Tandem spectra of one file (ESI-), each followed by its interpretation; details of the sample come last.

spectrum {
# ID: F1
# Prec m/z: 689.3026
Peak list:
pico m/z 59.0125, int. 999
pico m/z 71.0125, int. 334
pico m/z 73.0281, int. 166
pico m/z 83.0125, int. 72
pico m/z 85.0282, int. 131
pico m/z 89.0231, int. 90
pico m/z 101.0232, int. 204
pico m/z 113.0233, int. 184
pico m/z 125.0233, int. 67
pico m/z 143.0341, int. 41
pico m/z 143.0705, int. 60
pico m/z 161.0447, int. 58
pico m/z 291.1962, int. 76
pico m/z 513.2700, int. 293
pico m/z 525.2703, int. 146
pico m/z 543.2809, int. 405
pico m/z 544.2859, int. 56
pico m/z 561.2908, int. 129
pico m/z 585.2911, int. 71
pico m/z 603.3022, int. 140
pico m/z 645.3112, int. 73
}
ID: Losses from the precursor: C3H2O3 to 603.3022, C6H8O6 to 513.2700. Energy setting: 27.5.

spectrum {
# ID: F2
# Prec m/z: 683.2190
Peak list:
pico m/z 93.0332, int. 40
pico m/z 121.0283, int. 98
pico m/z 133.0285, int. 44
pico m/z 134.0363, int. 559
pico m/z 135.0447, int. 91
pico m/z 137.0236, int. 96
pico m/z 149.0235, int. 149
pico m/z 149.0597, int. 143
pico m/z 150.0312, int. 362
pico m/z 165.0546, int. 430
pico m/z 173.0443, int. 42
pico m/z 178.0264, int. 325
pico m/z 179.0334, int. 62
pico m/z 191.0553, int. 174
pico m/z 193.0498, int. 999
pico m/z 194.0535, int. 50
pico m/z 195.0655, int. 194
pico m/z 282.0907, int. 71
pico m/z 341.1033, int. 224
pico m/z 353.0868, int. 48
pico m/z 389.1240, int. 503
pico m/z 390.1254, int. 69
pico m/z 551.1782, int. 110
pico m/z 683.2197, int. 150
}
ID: Losses from the precursor: C5H8O4 to 551.1782. Low-mass fragments fit 150.0312 C6H4N3O2-. Energy setting: 27.5.

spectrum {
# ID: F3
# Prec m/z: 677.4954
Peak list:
pico m/z 81.0333, int. 88 = C3H3N3-•
pico m/z 83.0489, int. 221
pico m/z 125.0708, int. 16
pico m/z 207.1498, int. 19 = C12H19N2O-
pico m/z 224.1763, int. 38 = C12H22N3O-
pico m/z 225.1603, int. 162 = C12H21N2O2-
pico m/z 242.1873, int. 12 = C12H24N3O2-
pico m/z 309.2170, int. 9
pico m/z 324.2652, int. 9 = C18H34N3O2-
pico m/z 333.2298, int. 13 = C18H29N4O2-
pico m/z 341.2921, int. 15 = C18H37N4O2-
pico m/z 367.2705, int. 11
pico m/z 433.3189, int. 16 = C24H41N4O3-
pico m/z 450.3452, int. 18 = C24H44N5O3-
pico m/z 451.3287, int. 72 = C24H43N4O4-
pico m/z 550.4327, int. 12 = C30H56N5O4-
pico m/z 659.4850, int. 16
pico m/z 677.4965, int. 999 = C36H65N6O6- precursor
}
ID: Ion formula probably C36H65N6O6-. Confidence 0.81. Energy setting: 27.5.

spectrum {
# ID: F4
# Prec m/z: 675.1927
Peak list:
pico m/z 85.0282, int. 56
pico m/z 191.0553, int. 999 = C7H11O6-
pico m/z 337.0926, int. 216 = C16H17O8-
}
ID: Ion formula probably C32H35O16-. This spectrum alone may not be enough to confirm it. Confidence 0.68. Energy setting: 27.5.

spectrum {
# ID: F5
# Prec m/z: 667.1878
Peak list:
pico m/z 88.9867, int. 119
pico m/z 109.0282, int. 50
pico m/z 121.0284, int. 102
pico m/z 122.0363, int. 86
pico m/z 147.0440, int. 48
pico m/z 151.0034, int. 41
pico m/z 165.0548, int. 220
pico m/z 179.0705, int. 64
pico m/z 271.0247, int. 348
pico m/z 299.0194, int. 550
pico m/z 300.0256, int. 106
pico m/z 301.0353, int. 201 = C15H9O7-
pico m/z 346.1418, int. 80
pico m/z 361.1655, int. 999 = C20H25O6-
pico m/z 362.1700, int. 95
pico m/z 462.0801, int. 150 = C21H18O12-•
pico m/z 463.0882, int. 74 = C21H19O12-
pico m/z 505.0996, int. 73 = C23H21O13-
}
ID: C30H35O17-; most likely C30H36O17 as [M-H]-. No structure assigned. Likely class: Flavonoids. Confidence 0.79. Energy setting: 27.5.

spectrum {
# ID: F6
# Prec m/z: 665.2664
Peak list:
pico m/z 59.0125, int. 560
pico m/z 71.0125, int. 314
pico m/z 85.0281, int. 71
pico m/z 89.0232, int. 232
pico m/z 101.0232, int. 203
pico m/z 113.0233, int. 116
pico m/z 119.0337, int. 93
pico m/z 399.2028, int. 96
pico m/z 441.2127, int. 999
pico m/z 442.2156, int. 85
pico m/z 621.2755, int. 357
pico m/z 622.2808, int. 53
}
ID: Ion formula C29H45O17-; adduct and structure open. Energy setting: 27.5.

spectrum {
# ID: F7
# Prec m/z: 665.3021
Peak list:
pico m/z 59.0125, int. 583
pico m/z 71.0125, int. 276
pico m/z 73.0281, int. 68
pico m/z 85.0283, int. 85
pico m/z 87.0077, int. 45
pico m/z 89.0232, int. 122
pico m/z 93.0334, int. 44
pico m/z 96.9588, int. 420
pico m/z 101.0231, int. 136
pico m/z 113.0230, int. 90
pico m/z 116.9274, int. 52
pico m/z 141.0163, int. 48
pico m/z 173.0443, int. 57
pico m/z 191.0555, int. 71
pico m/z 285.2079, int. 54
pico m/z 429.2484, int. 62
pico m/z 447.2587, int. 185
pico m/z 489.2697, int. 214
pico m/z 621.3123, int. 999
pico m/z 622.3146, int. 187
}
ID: Losses from the precursor: CO2 to 621.3123, C6H8O6 to 489.2697. Energy setting: 27.5.

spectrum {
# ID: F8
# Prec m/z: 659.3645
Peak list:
pico m/z 59.0125, int. 47
pico m/z 83.0489, int. 40
pico m/z 183.1382, int. 112 = C11H19O2-
pico m/z 195.1382, int. 99
pico m/z 209.1176, int. 999 = C12H17O3-
pico m/z 210.1209, int. 55
pico m/z 211.1331, int. 185
pico m/z 213.1489, int. 737 = C12H21O3-
pico m/z 227.1280, int. 99
pico m/z 253.0923, int. 152 = C9H17O8-
}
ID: Ion formula probably C33H55O13-. Confidence 0.65. Energy setting: 27.5.

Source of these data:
Organism listed for the study: Hemerocallis fulva
Mass spectrometer: Q Exactive
Data set: Reference metabolome of Hemerocallis fulva, several tissues, redundant spectra removed
